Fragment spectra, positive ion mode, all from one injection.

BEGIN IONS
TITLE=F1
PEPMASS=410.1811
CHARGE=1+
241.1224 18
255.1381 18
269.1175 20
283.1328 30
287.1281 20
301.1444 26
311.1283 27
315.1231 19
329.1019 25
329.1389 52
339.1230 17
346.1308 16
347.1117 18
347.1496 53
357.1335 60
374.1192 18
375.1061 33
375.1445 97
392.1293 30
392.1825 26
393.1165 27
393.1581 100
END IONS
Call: Mass differences fit H2O + NH3 to 375.1445. Elutes at 4.4 min.

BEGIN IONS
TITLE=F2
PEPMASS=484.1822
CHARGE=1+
283.1328 24 C18H19O3+
297.1121 21
299.1278 24 C18H19O4+ (C4H11NO7 lost)
315.1232 25 C18H19O5+ (C4H11NO6 lost)
329.1376 26 C19H21O5+ (C3H9NO6 lost)
339.1224 29 C20H19O5+ (C2H11NO6 lost)
343.1185 33 C19H19O6+ (C3H11NO5 lost)
357.1332 35 C20H21O6+ (C2H9NO5 lost)
361.1271 33 C19H21O7+ (C3H9NO4 lost)
367.1561 23
375.1455 30
385.1249 43
385.1664 25
403.1361 69
403.1778 26
413.1218 27 C22H21O8+ (H9NO3 lost)
421.1498 53 C21H25O9+ (CH5NO2 lost)
431.1241 64
431.1779 27 C19H29NO10+•
449.1397 100
467.1535 52 C22H27O11+ (NH3 lost)
484.1793 47 C22H30NO11+ precursor
END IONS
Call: Composition C22H30NO11+; not identified further. Elutes at 4.4 min.

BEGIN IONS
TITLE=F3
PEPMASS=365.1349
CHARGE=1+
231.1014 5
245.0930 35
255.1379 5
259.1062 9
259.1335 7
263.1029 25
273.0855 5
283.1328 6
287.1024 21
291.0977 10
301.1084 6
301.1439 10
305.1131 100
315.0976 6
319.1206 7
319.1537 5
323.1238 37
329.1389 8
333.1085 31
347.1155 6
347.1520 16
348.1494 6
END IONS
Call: Mass differences fit CH4O to 333.1085, C2H2O to 323.1238, C2H4O2 to 305.1131. Elutes at 4.4 min.

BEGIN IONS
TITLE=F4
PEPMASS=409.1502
187.1115 32 C13H15O+
201.0909 30 C13H13O2+
215.1059 38 C14H15O2+ (C6H10O7 lost)
229.1223 30 C15H17O2+ (C5H8O7 lost)
241.1219 33 C16H17O2+ (C4H8O7 lost)
243.1008 33 C15H15O3+ (C5H10O6 lost)
255.1396 28
257.1174 43 C16H17O3+ (C4H8O6 lost)
271.1332 28 C17H19O3+ (C3H6O6 lost)
281.1175 27 C18H17O3+ (C2H8O6 lost)
285.1118 30 C17H17O4+ (C3H8O5 lost)
299.1280 53 C18H19O4+ (C2H6O5 lost)
303.1217 35 C17H19O5+ (C3H6O4 lost)
317.1381 33 C18H21O5+ (C2H4O4 lost)
327.1230 51 C19H19O5+ (CH6O4 lost)
345.1334 76 C19H21O6+ (CH2O2 + H2O lost)
346.1343 28
363.1452 57
373.1253 55
374.1230 34
391.1364 100
392.1827 33
END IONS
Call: Composition C20H25O9+; not identified further. Elutes at 4.4 min.

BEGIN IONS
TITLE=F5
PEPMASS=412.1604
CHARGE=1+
243.1015 24 C15H15O3+ (C4H11NO6 lost)
245.1169 23 C15H17O3+ (C4H9NO6 lost)
271.1329 25 C17H19O3+ (C2H7NO6 lost)
285.1124 26 C17H17O4+ (C2H9NO5 lost)
287.1279 29 C17H19O4+ (C2H7NO5 lost)
289.1070 27 C16H17O5+ (C3H9NO4 lost)
303.1232 34 C17H19O5+ (C2H7NO4 lost)
313.1063 29 C18H17O5+ (CH9NO4 lost)
313.1431 36
331.1172 49 C18H19O6+ (CH7NO3 lost)
331.1544 50
341.1390 29
349.1280 69 C18H21O7+ (CH5NO2 lost)
349.1660 33
359.1122 35 C19H19O7+ (2 H2O + NH3 lost)
359.1494 77
377.1228 100 C19H21O8+ (H2O + NH3 lost)
377.1610 90
394.1478 25
395.1272 82
395.1721 47
412.1587 58 C19H26NO9+ precursor
END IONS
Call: Likely formula C19H22O9 ([M+NH4]+, ion C19H26NO9+). Elutes at 4.5 min.

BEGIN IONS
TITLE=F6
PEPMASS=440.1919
189.0910 16 C12H13O2+
271.1323 15 C17H19O3+ (C4H11NO6 lost)
295.1335 18 C19H19O3+ (C2H11NO6 lost)
299.1276 18 C18H19O4+ (C3H11NO5 lost)
313.1065 20 C18H17O5+ (C3H13NO4 lost)
313.1436 29 C19H21O4+ (C2H9NO5 lost)
331.1168 17 C18H19O6+ (C3H11NO3 lost)
331.1544 15 C19H23O5+ (C2H7NO4 lost)
341.1389 37 C20H21O5+ (CH9NO4 lost)
345.1341 20 C19H21O6+ (C2H9NO3 lost)
359.1116 29 C19H19O7+ (C2H11NO2 lost)
359.1494 51 C20H23O6+ (CH7NO3 lost)
369.1334 29 C21H21O6+ (H9NO3 lost)
377.1172 35
377.1641 35
387.0966 16
387.1448 56 C21H23O7+ (2 H2O + NH3 lost)
405.1142 33
405.1588 100
422.1369 16
423.1239 30
423.1740 50
END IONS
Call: Likely formula C21H26O9 ([M+NH4]+, ion C21H30NO9+). Elutes at 4.5 min.

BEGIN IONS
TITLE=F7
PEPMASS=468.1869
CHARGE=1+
215.1066 13 C14H15O2+
243.1013 14 C15H15O3+
281.1174 16
285.1124 14 C17H17O4+ (C5H13NO6 lost)
299.1277 16 C18H19O4+ (C4H11NO6 lost)
323.1276 17 C20H19O4+ (C2H11NO6 lost)
325.1437 14 C20H21O4+ (C2H9NO6 lost)
327.1229 23 C19H19O5+ (C3H11NO5 lost)
341.1387 19 C20H21O5+ (C2H9NO5 lost)
345.1337 15 C19H21O6+ (C3H9NO4 lost)
359.1499 15 C20H23O6+ (C2H7NO4 lost)
369.1300 24
369.1705 16
373.1272 14 C20H21O7+ (C2H9NO3 lost)
387.1425 50
387.1820 19
397.1280 14 C22H21O7+ (H9NO3 lost)
405.1578 42
415.1348 50
415.1810 16
433.1479 100 C22H25O9+ (H2O + NH3 lost)
451.1624 60
END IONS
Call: Likely formula C22H26O10 ([M+NH4]+, ion C22H30NO10+). Elutes at 4.6 min.

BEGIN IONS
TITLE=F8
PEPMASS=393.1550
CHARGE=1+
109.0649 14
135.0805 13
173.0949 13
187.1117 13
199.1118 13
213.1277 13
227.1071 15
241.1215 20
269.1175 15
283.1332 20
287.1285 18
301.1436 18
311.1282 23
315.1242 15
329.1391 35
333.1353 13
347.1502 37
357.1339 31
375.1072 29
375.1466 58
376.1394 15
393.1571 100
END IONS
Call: Mass differences fit 2 H2O to 357.1339, CH2O2 to 347.1502, CH2O2 + H2O to 329.1391. By mass alone: 109.0649 C7H9O+. Elutes at 4.6 min.

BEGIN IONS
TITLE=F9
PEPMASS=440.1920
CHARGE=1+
269.1538 17 C18H21O2+ (C3H9NO7 lost)
271.1318 17
285.1125 18
295.1333 15 C19H19O3+ (C2H11NO6 lost)
299.1279 21 C18H19O4+ (C3H11NO5 lost)
313.1429 23 C19H21O4+ (C2H9NO5 lost)
317.1392 17 C18H21O5+ (C3H9NO4 lost)
331.1176 16 C18H19O6+ (C3H11NO3 lost)
331.1524 16
341.1383 36 C20H21O5+ (CH9NO4 lost)
345.1345 23
359.1112 28
359.1491 55 C20H23O6+ (CH7NO3 lost)
369.1327 26 C21H21O6+ (H9NO3 lost)
377.1215 33
377.1609 42
387.1050 18
387.1445 53 C21H23O7+ (2 H2O + NH3 lost)
405.1153 36
405.1580 100
423.1229 21
423.1711 59
END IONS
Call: Likely formula C21H26O9 ([M+NH4]+, ion C21H30NO9+). Elutes at 4.7 min.

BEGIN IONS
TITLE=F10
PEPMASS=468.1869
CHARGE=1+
189.0908 19 C12H13O2+
283.1325 22 C18H19O3+ (C4H11NO7 lost)
295.1333 19 C19H19O3+ (C3H11NO7 lost)
299.1281 19 C18H19O4+ (C4H11NO6 lost)
327.1230 31 C19H19O5+ (C3H11NO5 lost)
341.1386 32 C20H21O5+ (C2H9NO5 lost)
351.1606 19
359.1497 36 C20H23O6+ (C2H7NO4 lost)
369.1313 34
369.1736 29
371.1498 21 C21H23O6+ (CH7NO4 lost)
387.1440 57 C21H23O7+ (CH7NO3 lost)
387.1826 19
391.1368 23
397.1270 22 C22H21O7+ (H9NO3 lost)
405.1557 53 C21H25O8+ (CH5NO2 lost)
415.1306 47
415.1772 36
433.1447 100
433.1942 26
450.1812 23
451.1590 74 C22H27O10+ (NH3 lost)
END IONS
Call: Likely formula C22H26O10 ([M+NH4]+, ion C22H30NO10+). Elutes at 4.7 min.

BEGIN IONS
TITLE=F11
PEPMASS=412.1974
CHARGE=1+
229.1214 18 C15H17O2+ (C5H13NO6 lost)
243.1018 19
271.1330 24 C17H19O3+ (C3H11NO5 lost)
285.1129 19 C17H17O4+ (C3H13NO4 lost)
285.1488 29 C18H21O3+ (C2H9NO5 lost)
287.1282 19 C17H19O4+ (C3H11NO4 lost)
303.1226 27 C17H19O5+ (C3H11NO3 lost)
303.1586 18 C18H23O4+ (C2H7NO4 lost)
313.1067 20 C18H17O5+ (C2H13NO3 lost)
313.1438 40 C19H21O4+ (CH9NO4 lost)
317.1382 22 C18H21O5+ (C2H9NO3 lost)
331.1175 43 C18H19O6+ (C2H11NO2 lost)
331.1542 50 C19H23O5+ (CH7NO3 lost)
341.1387 31 C20H21O5+ (H9NO3 lost)
349.1281 53 C18H21O7+ (C2H9NO lost)
349.1656 33 C19H25O6+ (CH5NO2 lost)
359.1114 30
359.1495 68 C20H23O6+ (2 H2O + NH3 lost)
377.1223 79
377.1609 100
395.1262 47
395.1793 43
END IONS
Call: Likely formula C20H26O8 ([M+NH4]+, ion C20H30NO8+). This scan alone may not settle the call. Elutes at 4.7 min.

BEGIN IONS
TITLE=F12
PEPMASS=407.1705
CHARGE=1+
185.0965 18 C13H13O+
189.0913 18 C12H13O2+
215.1057 19 C14H15O2+ (C7H12O6 lost)
241.1222 20 C16H17O2+ (C5H10O6 lost)
255.0997 21
255.1371 26 C17H19O2+ (C4H8O6 lost)
269.1173 23 C17H17O3+ (C4H10O5 lost)
283.1332 25 C18H19O3+ (C3H8O5 lost)
297.1124 20 C18H17O4+ (C3H10O4 lost)
297.1483 22 C19H21O3+ (C2H6O5 lost)
301.1432 23 C18H21O4+ (C3H6O4 lost)
315.1233 18 C18H19O5+ (C3H8O3 lost)
325.1435 31 C20H21O4+ (CH6O4 lost)
343.1553 46
361.1267 26
361.1635 20 C20H25O6+ (CH2O2 lost)
371.1118 18
371.1511 40
389.1215 35
389.1655 72
390.1583 19
407.1702 100 C21H27O8+ precursor
END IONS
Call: Likely formula C21H26O8 ([M+H]+, ion C21H27O8+). Class: Prenol lipids. Elutes at 4.8 min.

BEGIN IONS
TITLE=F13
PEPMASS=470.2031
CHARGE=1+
109.0648 21 C7H9O+
123.0805 20 C8H11O+
215.1075 20 C14H15O2+
227.1074 22 C15H15O2+
273.1112 20 C16H17O4+ (C6H15NO6 lost)
325.1431 20 C20H21O4+ (C2H11NO6 lost)
343.1171 20 C19H19O6+ (C3H13NO4 lost)
343.1527 24
353.1386 31 C21H21O5+ (CH11NO5 lost)
371.1490 44 C21H23O6+ (CH9NO4 lost)
375.1448 23 C20H23O7+ (C2H9NO3 lost)
389.1214 33
389.1638 67
399.1428 38 C22H23O7+ (H9NO3 lost)
407.1236 34
407.1795 31 C17H29NO10+•
417.1140 25
417.1554 70 C22H25O8+ (2 H2O + NH3 lost)
435.1220 40
435.1724 100
453.1305 19
453.1862 44
END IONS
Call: Composition C22H32NO10+; not identified further. Elutes at 4.8 min.

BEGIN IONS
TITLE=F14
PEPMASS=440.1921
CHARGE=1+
139.0753 19 C8H11O2+
219.1019 14 C13H15O3+
281.1172 14 C18H17O3+ (C3H13NO6 lost)
297.1482 13 C19H21O3+ (C2H9NO6 lost)
299.1284 27 C18H19O4+ (C3H11NO5 lost)
313.1434 24 C19H21O4+ (C2H9NO5 lost)
317.1387 20 C18H21O5+ (C3H9NO4 lost)
331.1553 14
341.1387 32 C20H21O5+ (CH9NO4 lost)
345.1339 17 C19H21O6+ (C2H9NO3 lost)
359.1114 17 C19H19O7+ (C2H11NO2 lost)
359.1494 61 C20H23O6+ (CH7NO3 lost)
369.1320 15
377.1222 14 C19H21O8+ (C2H9NO lost)
377.1607 100
387.1432 48 C21H23O7+ (2 H2O + NH3 lost)
387.1881 15 C18H29NO8+•
405.1147 23
405.1567 85
423.1220 17
423.1700 51
440.1879 43 C21H30NO9+ precursor
END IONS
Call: Likely formula C21H26O9 ([M+NH4]+, ion C21H30NO9+). Elutes at 4.9 min.

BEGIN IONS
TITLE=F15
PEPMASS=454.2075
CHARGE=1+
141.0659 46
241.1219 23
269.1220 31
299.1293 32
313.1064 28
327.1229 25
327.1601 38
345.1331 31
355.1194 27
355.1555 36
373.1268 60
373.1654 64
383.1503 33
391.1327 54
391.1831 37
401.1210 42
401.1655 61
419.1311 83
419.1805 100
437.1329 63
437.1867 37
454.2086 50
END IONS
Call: Composition C22H32NO9+; not identified further. This scan alone may not settle the call. Elutes at 4.9 min.

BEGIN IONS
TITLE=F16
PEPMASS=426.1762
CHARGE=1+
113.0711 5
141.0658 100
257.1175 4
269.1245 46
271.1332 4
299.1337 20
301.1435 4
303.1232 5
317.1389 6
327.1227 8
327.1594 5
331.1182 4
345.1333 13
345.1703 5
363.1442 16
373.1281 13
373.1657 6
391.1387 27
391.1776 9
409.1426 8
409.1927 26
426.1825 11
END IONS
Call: Tentative composition C20H28NO9+. Another ion of the same compound would help confirm this. Elutes at 4.9 min.

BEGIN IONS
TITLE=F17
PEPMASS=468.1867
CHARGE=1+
161.0960 16 C11H13O+
269.1174 17 C17H17O3+ (C5H13NO7 lost)
281.1173 18
297.1478 17 C19H21O3+ (C3H9NO7 lost)
299.1291 18
325.1431 20 C20H21O4+ (C2H9NO6 lost)
327.1233 19 C19H19O5+ (C3H11NO5 lost)
341.1386 24 C20H21O5+ (C2H9NO5 lost)
341.1741 17 C21H25O4+ (CH5NO6 lost)
345.1333 16 C19H21O6+ (C3H9NO4 lost)
359.1487 26 C20H23O6+ (C2H7NO4 lost)
369.1312 37
369.1711 23
373.1280 17 C20H21O7+ (C2H9NO3 lost)
387.1428 64 C21H23O7+ (CH7NO3 lost)
387.1828 19
405.1535 49 C21H25O8+ (CH5NO2 lost)
415.1313 47
415.1778 31
433.1447 100
433.1953 23
451.1583 64
END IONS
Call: Tentative composition C22H30NO10+. Elutes at 4.9 min.

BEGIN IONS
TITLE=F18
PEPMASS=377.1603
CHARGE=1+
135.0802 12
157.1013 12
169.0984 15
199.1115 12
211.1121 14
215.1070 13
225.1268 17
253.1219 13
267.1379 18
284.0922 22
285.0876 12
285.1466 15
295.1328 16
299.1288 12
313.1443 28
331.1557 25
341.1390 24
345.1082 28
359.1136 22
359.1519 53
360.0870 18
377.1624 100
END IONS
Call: Mass differences fit 2 H2O to 341.1390, CH2O2 to 331.1557, CH2O2 + H2O to 313.1443, C6H10O5 to 215.1070. By mass alone: 157.1013 C12H13+. Elutes at 5.0 min.

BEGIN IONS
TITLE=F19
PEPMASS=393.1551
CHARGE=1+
161.0963 19 C11H13O+
179.1066 21 C11H15O2+
197.1169 65 C11H17O3+ (C9H8O5 lost)
227.1072 21 C15H15O2+ (C5H10O6 lost)
241.1227 21 C16H17O2+ (C4H8O6 lost)
260.1178 23
269.1175 29 C17H17O3+ (C3H8O5 lost)
283.1330 29 C18H19O3+ (C2H6O5 lost)
287.1282 20 C17H19O4+ (C3H6O4 lost)
301.1439 23 C18H21O4+ (C2H4O4 lost)
311.1279 30 C19H19O4+ (CH6O4 lost)
313.1437 18 C19H21O4+ (CH4O4 lost)
315.1231 22 C18H19O5+ (C2H6O3 lost)
317.1402 52
329.1386 46 C19H21O5+ (CH2O2 + H2O lost)
333.1340 20 C18H21O6+ (C2H4O2 lost)
339.1224 21 C20H19O5+ (3 H2O lost)
347.1494 43 C19H23O6+ (CH2O2 lost)
357.1331 46 C20H21O6+ (2 H2O lost)
375.1434 81 C20H23O7+ (H2O lost)
375.1888 19
393.1551 100 C20H25O8+ precursor
END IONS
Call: Likely formula C20H24O8 ([M+H]+, ion C20H25O8+). Elutes at 5.0 min.

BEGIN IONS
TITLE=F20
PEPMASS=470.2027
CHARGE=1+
123.0803 19 C8H11O+
173.0959 24 C12H13O+
241.1232 22 C16H17O2+
255.1384 19 C17H19O2+
257.1180 19 C16H17O3+
283.1324 21
329.1387 23 C19H21O5+ (C3H11NO5 lost)
343.1544 33 C20H23O5+ (C2H9NO5 lost)
357.1337 20 C20H21O6+ (C2H11NO4 lost)
361.1648 20 C20H25O6+ (C2H7NO4 lost)
371.1494 40 C21H23O6+ (CH9NO4 lost)
375.1439 20 C20H23O7+ (C2H9NO3 lost)
389.1128 28
389.1625 71
399.1411 27
407.1308 27
407.1758 42
417.1534 63 C22H25O8+ (2 H2O + NH3 lost)
435.1182 23
435.1681 100
453.1814 47
470.1994 47 C22H32NO10+ precursor
END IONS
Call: Likely formula C22H28O10 ([M+NH4]+, ion C22H32NO10+). Elutes at 5.1 min.

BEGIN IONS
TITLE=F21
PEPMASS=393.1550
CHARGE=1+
89.0598 66 C4H9O2+
133.0859 28
135.0807 23
199.1117 23 C14H15O+ (C6H10O7 lost)
203.1068 22 C13H15O2+ (C7H10O6 lost)
227.1073 24 C15H15O2+ (C5H10O6 lost)
241.1218 25 C16H17O2+ (C4H8O6 lost)
255.1375 30 C17H19O2+ (C3H6O6 lost)
269.1174 30 C17H17O3+ (C3H8O5 lost)
283.1335 40 C18H19O3+ (C2H6O5 lost)
285.1485 23 C18H21O3+ (C2H4O5 lost)
287.1278 32 C17H19O4+ (C3H6O4 lost)
301.1434 31 C18H21O4+ (C2H4O4 lost)
311.1278 35 C19H19O4+ (CH6O4 lost)
329.1389 61 C19H21O5+ (CH2O2 + H2O lost)
347.1500 39 C19H23O6+ (CH2O2 lost)
357.1330 57 C20H21O6+ (2 H2O lost)
357.1713 33
375.1419 79
375.1826 30
376.1374 26
393.1535 100 C20H25O8+ precursor
END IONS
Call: Composition C20H25O8+; not identified further. Elutes at 5.1 min.

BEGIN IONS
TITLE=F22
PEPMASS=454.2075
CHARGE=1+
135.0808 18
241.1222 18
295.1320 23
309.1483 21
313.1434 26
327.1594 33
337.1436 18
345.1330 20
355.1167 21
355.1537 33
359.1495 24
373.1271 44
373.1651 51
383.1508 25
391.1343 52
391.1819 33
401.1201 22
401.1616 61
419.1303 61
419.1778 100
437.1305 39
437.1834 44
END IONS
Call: Likely formula C22H28O9 ([M+NH4]+, ion C22H32NO9+). Elutes at 5.1 min.

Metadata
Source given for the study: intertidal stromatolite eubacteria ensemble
Instrument: Q Exactive
Study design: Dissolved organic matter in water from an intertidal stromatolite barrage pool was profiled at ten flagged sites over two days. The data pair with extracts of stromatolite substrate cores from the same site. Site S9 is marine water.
Setting: stromatolite barrage pool
Method: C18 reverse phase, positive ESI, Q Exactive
Material: pool water (dissolved organic matter)
Site: S4
Project: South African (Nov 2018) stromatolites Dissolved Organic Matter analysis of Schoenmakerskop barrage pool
